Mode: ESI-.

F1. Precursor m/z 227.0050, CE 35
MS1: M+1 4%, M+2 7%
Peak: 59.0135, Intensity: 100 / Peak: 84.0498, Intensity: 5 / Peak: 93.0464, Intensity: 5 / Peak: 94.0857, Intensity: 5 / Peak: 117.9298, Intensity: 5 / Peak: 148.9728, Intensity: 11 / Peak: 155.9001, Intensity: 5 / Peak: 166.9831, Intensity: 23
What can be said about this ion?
Tentative formulas, best first: C6H11O5S2- 0.16. Neutral losses: C2H4O2 to 166.9831. It comes off at 14.9 min.

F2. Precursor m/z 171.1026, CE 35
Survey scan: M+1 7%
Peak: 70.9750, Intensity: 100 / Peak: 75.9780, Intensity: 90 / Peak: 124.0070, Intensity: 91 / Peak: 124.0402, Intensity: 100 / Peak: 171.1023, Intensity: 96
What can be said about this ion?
Ion formula probably C9H15O3-. Some main peaks are unassigned, so the spectrum may be mixed. It comes off at 14.8 min.

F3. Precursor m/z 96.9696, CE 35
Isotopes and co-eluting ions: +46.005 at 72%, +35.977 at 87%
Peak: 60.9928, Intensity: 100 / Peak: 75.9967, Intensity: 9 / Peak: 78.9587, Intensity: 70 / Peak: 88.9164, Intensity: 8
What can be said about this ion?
Likely formula CH3ClO3 ([M-H]-, ion CH2ClO3-). A better scan would help confirm this. (p = 0.79). It comes off at 14.9 min.
Assigned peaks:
  78.9587 = CClO2- loss of H2O
  60.9928 = CHO3- loss of HCl
Structure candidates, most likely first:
  chloromethanetriol, OC(O)(O)Cl as [M-H]-, p=0.21
  Carbonic acid, O=C(O)O as [M+Cl]-, p=0.08
  other, p=0.71

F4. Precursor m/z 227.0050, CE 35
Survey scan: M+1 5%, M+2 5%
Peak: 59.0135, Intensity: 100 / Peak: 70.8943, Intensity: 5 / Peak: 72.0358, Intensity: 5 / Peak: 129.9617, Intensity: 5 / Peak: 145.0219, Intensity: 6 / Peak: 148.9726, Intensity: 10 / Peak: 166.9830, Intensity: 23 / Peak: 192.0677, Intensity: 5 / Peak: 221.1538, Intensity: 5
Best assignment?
Neutral losses: C2H4O2 to 166.9830. It comes off at 14.8 min.

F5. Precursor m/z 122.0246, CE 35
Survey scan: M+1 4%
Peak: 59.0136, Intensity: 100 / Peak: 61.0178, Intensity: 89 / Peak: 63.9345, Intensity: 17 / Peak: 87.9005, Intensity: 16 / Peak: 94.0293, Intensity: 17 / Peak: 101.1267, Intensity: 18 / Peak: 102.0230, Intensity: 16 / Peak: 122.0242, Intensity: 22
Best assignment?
Likely formula C6H5NO2 ([M-H]-, ion C6H4NO2-). It comes off at 14.9 min.

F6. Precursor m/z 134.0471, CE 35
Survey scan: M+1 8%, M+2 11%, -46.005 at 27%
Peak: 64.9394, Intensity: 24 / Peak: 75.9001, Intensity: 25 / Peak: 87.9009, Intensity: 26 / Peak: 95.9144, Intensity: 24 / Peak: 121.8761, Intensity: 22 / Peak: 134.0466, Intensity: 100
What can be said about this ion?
Ion formula probably C5H4N5-. A better scan would help confirm this. Some main peaks are unassigned, so the spectrum may be mixed. It comes off at 14.8 min.

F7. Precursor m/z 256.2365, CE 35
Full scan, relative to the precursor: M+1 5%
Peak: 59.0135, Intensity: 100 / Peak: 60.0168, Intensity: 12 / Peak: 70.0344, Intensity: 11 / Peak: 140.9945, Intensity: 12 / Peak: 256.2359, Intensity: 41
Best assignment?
Likely formula C16H32O2 ([M-H]-, ion C16H31O2-). Likely class: Fatty Acyls. The selected precursor is its M+1 isotope peak. (p = 0.88). It comes off at 14.8 min.

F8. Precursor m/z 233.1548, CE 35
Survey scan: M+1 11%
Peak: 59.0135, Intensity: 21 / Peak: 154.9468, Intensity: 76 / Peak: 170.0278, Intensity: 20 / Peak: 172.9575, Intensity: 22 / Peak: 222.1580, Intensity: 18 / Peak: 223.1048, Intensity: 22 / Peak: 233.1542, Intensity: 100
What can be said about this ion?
Ion formula probably C15H21O2-. A better scan would help confirm this. Some main peaks are unassigned, so the spectrum may be mixed. It comes off at 14.8 min.

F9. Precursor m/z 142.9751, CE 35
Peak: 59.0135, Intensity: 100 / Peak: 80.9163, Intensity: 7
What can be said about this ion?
Ion formula probably C2H4ClO5-. This ion alone may not settle the call. (p = 0.71) The spectrum may be mixed. It comes off at 14.8 min.

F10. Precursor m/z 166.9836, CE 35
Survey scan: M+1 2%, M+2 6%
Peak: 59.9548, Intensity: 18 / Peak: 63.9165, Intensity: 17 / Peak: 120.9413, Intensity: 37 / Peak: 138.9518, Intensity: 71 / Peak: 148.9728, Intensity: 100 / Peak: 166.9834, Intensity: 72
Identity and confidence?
Likely inorganic or metal-containing ion. (p = 0.65). It comes off at 14.9 min.

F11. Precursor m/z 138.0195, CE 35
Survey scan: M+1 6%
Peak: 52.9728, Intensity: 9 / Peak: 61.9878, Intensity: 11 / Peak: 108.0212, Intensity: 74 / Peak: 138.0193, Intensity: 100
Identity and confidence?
The ion is C6H4NO3-. It comes off at 14.8 min.

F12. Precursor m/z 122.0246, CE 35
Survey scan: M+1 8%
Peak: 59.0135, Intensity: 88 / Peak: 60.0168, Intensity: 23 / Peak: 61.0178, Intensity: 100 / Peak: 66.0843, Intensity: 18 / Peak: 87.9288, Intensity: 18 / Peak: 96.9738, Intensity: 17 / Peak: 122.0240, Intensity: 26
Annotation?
The ion is C6H4NO2-. A better scan would help confirm this. It comes off at 14.8 min.

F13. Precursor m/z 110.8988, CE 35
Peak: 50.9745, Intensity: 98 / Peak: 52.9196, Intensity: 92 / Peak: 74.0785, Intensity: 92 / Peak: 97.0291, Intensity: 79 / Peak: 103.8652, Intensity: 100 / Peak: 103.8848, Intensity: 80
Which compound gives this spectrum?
Likely inorganic or metal-containing ion. (p = 0.65) The spectrum may be mixed. It comes off at 14.9 min.

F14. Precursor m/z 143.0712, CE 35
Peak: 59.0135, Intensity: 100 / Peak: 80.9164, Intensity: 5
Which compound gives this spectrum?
Likely formula C7H12O3 ([M-H]-, ion C7H11O3-). (p = 0.78) The spectrum may be mixed. It comes off at 14.9 min.
Assigned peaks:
  59.0135 = C2H3O2- loss of C5H8O

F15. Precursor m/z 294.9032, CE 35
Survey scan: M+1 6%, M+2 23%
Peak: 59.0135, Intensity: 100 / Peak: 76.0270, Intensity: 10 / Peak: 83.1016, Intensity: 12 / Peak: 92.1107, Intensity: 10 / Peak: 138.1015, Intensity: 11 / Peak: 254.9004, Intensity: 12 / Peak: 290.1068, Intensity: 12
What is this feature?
Probably not a sample metabolite as such: salt cluster ion, C4H6O8ClK2-. A better scan would help confirm this. (p = 0.95). It comes off at 14.9 min.

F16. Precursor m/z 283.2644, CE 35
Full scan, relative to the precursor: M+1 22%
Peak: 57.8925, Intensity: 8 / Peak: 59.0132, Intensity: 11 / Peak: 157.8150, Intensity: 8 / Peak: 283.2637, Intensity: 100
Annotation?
Likely formula C18H36O2 ([M-H]-, ion C18H35O2-). It comes off at 14.9 min.

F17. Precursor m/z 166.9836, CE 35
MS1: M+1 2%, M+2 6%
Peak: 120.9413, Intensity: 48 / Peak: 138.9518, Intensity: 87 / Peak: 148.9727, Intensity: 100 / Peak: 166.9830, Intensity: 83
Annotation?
Likely inorganic or metal-containing ion. A better scan would help confirm this. (p = 0.78). It comes off at 14.8 min.

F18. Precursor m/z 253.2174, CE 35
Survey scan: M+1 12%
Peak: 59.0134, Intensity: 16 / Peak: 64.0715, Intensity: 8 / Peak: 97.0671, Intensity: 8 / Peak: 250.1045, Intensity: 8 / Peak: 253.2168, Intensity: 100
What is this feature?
Likely formula C16H30O2 ([M-H]-, ion C16H29O2-). It comes off at 14.9 min.

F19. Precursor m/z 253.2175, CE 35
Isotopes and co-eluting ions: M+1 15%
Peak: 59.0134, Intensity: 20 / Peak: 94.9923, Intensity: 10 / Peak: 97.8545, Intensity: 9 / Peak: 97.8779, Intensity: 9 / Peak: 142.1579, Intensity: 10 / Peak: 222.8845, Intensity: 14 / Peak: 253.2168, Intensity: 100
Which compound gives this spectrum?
Ion formula probably C16H29O2-. It comes off at 14.8 min.

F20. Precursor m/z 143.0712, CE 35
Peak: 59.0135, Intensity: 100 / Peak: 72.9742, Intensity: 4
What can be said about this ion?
Likely formula C7H12O3 ([M-H]-, ion C7H11O3-). (p = 0.88) The spectrum may be mixed. It comes off at 14.8 min.
Assigned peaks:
  59.0135 = C2H3O2- loss of C5H8O

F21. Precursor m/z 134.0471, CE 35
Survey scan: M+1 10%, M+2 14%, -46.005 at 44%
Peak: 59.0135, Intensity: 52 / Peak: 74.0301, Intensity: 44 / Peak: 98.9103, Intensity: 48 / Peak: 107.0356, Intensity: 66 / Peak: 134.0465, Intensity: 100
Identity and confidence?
Ion formula probably C5H4N5-. It comes off at 14.9 min.

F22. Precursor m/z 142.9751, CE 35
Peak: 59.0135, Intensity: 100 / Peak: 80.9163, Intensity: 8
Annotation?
Ion formula probably C2H4ClO5-. This ion alone may not settle the call. (p = 0.85) The spectrum may be mixed. It comes off at 14.9 min.

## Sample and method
Organism: Vibrio cholerae
Mass spectrometer: Thermo Fusion Orbitrap
Material: bacterial cells
Method: hilic neg
Strain: N16961 background
Sample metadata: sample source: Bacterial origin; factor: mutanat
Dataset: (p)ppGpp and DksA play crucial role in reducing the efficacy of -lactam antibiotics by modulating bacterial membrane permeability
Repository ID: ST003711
